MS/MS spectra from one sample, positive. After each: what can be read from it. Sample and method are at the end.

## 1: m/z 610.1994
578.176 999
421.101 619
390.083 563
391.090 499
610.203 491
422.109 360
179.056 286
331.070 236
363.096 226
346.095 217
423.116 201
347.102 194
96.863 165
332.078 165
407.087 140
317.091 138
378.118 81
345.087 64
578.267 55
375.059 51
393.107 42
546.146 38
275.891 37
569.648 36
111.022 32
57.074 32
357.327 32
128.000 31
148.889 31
Precursor loses CH4O to 578.176.

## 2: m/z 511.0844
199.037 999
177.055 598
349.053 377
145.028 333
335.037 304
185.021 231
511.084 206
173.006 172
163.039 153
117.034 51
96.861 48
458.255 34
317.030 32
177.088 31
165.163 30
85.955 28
Ion formula probably C23H20NaO12+. Confidence 0.55.
Structure candidates for C23H20O12 [M+Na]+, most likely first: COc1cc(C=CC(=O)OC(C(=O)O)C(OC(=O)C=Cc2ccc(O)c(O)c2)C(=O)O)ccc1O: 10%; COc1cc(C=CC(=O)C(O)(C(=O)O)C(O)(C(=O)O)C(=O)C=Cc2ccc(O)c(O)c2)ccc1O: 5%; something else: 85%

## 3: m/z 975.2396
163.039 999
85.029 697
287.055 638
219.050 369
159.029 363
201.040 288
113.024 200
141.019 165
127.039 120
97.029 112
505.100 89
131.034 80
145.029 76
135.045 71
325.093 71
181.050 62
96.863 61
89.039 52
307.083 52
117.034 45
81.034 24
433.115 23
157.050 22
Ion formula probably C44H47O25+. Confidence 0.70.

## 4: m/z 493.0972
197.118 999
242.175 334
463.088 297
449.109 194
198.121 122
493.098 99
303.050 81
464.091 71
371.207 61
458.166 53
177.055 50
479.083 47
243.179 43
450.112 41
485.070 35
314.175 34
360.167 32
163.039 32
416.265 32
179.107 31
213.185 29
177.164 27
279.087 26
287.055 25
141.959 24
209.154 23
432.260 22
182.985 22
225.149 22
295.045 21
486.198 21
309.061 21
Ion formula C22H21O13+; adduct and structure open. A better scan would help confirm this.

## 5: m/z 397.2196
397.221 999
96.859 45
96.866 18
Ion formula C19H34NaO7+; adduct and structure open. Another ion of the same compound would help confirm this.

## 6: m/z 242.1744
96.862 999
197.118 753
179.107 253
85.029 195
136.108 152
Precursor loses C2H7N to 197.118. By mass alone: 85.029 C4H5O2+.

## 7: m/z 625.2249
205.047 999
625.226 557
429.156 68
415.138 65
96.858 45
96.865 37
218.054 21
Ion formula probably C31H38NaO12+. Confidence 0.67.

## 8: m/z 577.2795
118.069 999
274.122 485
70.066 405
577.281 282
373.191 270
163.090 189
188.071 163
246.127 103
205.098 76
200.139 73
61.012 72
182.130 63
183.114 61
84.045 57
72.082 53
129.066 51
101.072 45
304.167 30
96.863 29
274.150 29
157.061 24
By mass alone: 129.066 C5H9N2O2+, 84.045 C4H6NO+, 72.082 C4H10N+, 70.066 C4H8N+. Possible markers: 70.066 (proline immonium).

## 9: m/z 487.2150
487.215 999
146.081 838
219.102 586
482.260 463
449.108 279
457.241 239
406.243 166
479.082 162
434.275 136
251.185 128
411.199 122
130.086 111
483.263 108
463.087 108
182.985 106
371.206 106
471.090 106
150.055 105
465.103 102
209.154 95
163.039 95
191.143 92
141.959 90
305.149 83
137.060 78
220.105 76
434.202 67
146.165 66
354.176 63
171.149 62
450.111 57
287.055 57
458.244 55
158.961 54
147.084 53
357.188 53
By mass alone: 146.165 C7H20N3+, 146.081 C6H12NO3+.

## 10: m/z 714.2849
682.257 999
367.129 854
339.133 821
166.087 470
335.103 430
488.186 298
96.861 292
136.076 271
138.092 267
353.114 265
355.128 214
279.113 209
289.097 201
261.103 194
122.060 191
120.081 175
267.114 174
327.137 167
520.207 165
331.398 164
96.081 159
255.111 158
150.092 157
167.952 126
C35H44N3O13+; most likely C35H43N3O13 as [M+H]+. No structure assigned. Confidence 0.77.

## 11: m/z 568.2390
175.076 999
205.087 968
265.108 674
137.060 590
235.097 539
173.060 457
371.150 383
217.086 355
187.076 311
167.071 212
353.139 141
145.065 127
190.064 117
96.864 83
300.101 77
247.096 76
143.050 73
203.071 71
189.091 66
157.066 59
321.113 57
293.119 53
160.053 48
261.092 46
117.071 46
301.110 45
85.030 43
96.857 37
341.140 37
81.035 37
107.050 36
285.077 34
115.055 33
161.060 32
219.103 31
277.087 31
[M+NH4]+ of C27H34O12; a weak lead is Isoeucommin A, COc1cc(C2OCC3C(c4cc(OC)c(O)c(OC)c4)OCC23)ccc1OC1OC(CO)C(O)C(O)C1O or something close to it. Likely class: Lignan glycosides. Confidence 0.52.
Structure candidates for C27H34O12 [M+NH4]+, most likely first: Isoeucommin A, COc1cc(C2OCC3C(c4cc(OC)c(O)c(OC)c4)OCC23)ccc1OC1OC(CO)C(O)C(O)C1O: 26%; Eucommin A, COc1cc(C2OCC3C(c4cc(OC)c(OC5OC(CO)C(O)C(O)C5O)c(OC)c4)OCC23)ccc1O: 11%; something else: 63%

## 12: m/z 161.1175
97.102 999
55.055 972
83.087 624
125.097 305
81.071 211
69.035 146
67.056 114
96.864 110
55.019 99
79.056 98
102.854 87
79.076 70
Ion formula probably C8H17O3+. This spectrum alone may not be enough to confirm it. Confidence 0.77.
Structure candidates for C8H16O3 [M+H]+, most likely first: 8-Hydroxyoctanoic acid, O=C(O)CCCCCCCO: 23%; 7-Hydroxyoctanoic acid, CC(O)CCCCCC(=O)O: 5%; 3-Hydroxyoctanoic acid, CCCCCC(O)CC(=O)O: 3%; something else: 69%

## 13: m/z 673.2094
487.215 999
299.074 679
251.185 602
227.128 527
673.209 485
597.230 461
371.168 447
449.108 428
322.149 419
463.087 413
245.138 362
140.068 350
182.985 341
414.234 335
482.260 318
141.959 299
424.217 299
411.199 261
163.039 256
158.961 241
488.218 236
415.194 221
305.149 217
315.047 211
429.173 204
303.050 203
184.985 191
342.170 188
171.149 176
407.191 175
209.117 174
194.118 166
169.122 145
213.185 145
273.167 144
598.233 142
Not annotated.

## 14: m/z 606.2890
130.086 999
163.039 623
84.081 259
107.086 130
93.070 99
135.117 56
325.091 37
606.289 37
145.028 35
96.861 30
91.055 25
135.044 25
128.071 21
By mass alone: 107.086 C8H11+, 93.070 C7H9+, 84.081 C5H10N+. Possible markers: 84.081 (lysine or pipecolate immonium).

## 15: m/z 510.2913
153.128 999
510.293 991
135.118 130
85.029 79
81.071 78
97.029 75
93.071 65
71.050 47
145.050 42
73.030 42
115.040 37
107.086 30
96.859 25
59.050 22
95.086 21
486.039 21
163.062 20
Ion formula probably C23H44NO11+. Confidence 0.61.
